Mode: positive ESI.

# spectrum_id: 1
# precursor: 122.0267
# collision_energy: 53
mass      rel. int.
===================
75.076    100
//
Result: Best ion formula, uncertain: C3H8NO2S+. Much of the strong signal is not assigned to this ion. The spectrum may be mixed. Observed at 608 s.

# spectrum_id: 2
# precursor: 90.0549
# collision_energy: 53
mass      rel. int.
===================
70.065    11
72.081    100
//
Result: The ion is C3H8NO2+. Much of the strong signal is not assigned to this ion. The spectrum may be mixed. Observed at 607 s.

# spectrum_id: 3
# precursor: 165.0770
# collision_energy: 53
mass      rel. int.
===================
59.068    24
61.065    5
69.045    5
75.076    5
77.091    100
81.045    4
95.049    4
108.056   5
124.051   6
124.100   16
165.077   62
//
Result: Likely formula C7H8N4O ([M+H]+, ion C7H9N4O+). Much of the strong signal is not assigned to this ion. Observed at 614 s.

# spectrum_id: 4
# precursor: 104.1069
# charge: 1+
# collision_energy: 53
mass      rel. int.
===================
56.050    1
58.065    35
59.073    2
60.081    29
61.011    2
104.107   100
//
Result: [M]+ of C5H14NO; a weak lead is Choline, C[N+](C)(C)CCO or something close to it. Confidence 0.62. Observed at 611 s.
Fragment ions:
- 104.107 precursor
- 60.081 C3H10N+ (loss of C2H4O)
- 58.065 C3H8N+ (loss of C2H6O)
Ranked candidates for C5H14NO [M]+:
- 0.46 Choline, C[N+](C)(C)CCO
- 0.54 something else

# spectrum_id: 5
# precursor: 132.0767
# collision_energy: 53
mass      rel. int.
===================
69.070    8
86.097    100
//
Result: The ion is C4H10N3O2+. Much of the strong signal is not assigned to this ion. The spectrum may be mixed. Observed at 614 s.

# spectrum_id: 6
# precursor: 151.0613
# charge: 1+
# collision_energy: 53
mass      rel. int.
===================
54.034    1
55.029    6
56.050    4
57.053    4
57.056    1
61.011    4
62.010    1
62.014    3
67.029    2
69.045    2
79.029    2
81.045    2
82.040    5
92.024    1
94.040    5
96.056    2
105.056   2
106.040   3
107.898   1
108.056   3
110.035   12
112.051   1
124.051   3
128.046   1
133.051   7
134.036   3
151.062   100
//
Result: Best ion formula, uncertain: C5H12NO2S+. What was isolated is the M+1 isotope of that ion. Observed at 607 s.

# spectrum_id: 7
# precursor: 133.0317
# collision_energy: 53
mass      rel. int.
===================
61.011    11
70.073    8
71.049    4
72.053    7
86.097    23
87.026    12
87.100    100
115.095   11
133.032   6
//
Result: Unassigned. The spectrum may be mixed. Observed at 617 s.

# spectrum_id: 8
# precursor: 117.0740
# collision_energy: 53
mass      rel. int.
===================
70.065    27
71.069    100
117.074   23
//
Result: The ion is C5H10NO2+. What was isolated is the M+1 isotope of that ion. Observed at 607 s.

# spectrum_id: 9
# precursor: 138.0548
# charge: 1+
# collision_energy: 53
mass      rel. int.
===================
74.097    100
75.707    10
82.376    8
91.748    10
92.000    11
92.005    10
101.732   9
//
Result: Best ion formula, uncertain: C7H8NO2+. This scan alone may not settle the call. Much of the strong signal is not assigned to this ion. Observed at 604 s.

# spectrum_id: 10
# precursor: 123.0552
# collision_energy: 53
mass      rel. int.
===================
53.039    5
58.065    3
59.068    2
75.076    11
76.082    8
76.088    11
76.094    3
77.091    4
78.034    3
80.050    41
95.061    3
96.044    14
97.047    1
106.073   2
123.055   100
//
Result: Likely formula C6H6N2O ([M+H]+, ion C6H7N2O+). This scan alone may not settle the call. Confidence 0.87. Observed at 611 s.
Fragment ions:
- 123.055 precursor
- 96.044 C5H6NO+ (loss of HCN)
- 95.061 C5H7N2+ (loss of CO)
- 80.050 C5H6N+ (loss of HNCO)
- 78.034 C5H4N+ (loss of CH3NO)
- 53.039 C4H5+ (loss of C2H2N2O)
Ranked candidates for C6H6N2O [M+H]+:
- 0.42 Nicotinamide, NC(=O)c1cccnc1
- 0.08 Isonicotinamide, NC(=O)c1ccncc1
- 0.50 something else

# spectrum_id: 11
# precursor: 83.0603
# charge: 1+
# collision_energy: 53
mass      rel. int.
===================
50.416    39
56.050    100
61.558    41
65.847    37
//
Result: The ion is C4H7N2+. This scan alone may not settle the call. Observed at 598 s.

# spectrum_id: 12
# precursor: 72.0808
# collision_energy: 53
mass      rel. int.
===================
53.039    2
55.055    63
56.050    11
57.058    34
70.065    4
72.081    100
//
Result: Likely formula C4H9N ([M+H]+, ion C4H10N+). Confidence 0.90. Observed at 617 s.
Fragment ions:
- 72.081 precursor
- 56.050 C3H6N+ (loss of CH4)
- 55.055 C4H7+ (loss of NH3)
Ranked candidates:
- 0.24 Pyrrolidine, C1CCNC1 as [M+H]+
- 0.05 1-amino-2-methylpropan-2-ol, CC(C)(O)CN as [M+H-H2O]+
- 0.71 something else

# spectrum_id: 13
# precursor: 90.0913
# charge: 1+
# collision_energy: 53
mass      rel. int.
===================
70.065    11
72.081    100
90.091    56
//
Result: [M+H]+ of C4H11NO, probably Dimethylethanolamine, CN(C)CCO. Confidence 0.77. Observed at 601 s.
Fragment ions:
- 90.091 precursor
- 72.081 C4H10N+ (loss of H2O)
Ranked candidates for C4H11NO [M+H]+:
- 0.77 Dimethylethanolamine, CN(C)CCO
- 0.23 something else

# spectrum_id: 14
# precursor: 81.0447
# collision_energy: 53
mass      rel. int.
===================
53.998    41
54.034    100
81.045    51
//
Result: Likely formula C4H4N2 ([M+H]+, ion C4H5N2+). Confidence 0.88. Observed at 616 s.
Fragment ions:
- 81.045 precursor
- 54.034 C3H4N+ (loss of HCN)
Ranked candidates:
- 0.17 Pyrimidine, c1cncnc1 as [M+H]+
- 0.07 1H-imidazol-5-ylmethanol, OCc1cnc[nH]1 as [M+H-H2O]+
- 0.03 Pyrazine, c1cnccn1 as [M+H]+
- 0.73 something else

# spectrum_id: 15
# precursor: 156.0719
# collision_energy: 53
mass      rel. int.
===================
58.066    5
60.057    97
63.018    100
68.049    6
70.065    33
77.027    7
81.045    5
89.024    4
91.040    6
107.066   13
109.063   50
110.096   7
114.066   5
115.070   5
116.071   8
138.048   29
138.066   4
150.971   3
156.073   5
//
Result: Fragments with one fitting formula: 110.096 C7H12N+, 81.045 C4H5N2+. Observed at 611 s.

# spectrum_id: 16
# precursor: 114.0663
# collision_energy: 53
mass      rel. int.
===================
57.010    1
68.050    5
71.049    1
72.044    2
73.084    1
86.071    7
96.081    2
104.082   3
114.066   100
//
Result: The ion is C4H8N3O+. Observed at 617 s.

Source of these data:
Sample origin: Mus musculus
Acquired on: Thermo Q Exactive Orbitrap
Study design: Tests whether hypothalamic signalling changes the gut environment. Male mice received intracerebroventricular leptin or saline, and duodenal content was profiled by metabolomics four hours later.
Dose: 3 µg per mouse
Time: 4 h after injection
Material: duodenum intestinal content
Treatment: intracerebroventricular leptin
Sample metadata: sample source: Intestinal content
Dataset: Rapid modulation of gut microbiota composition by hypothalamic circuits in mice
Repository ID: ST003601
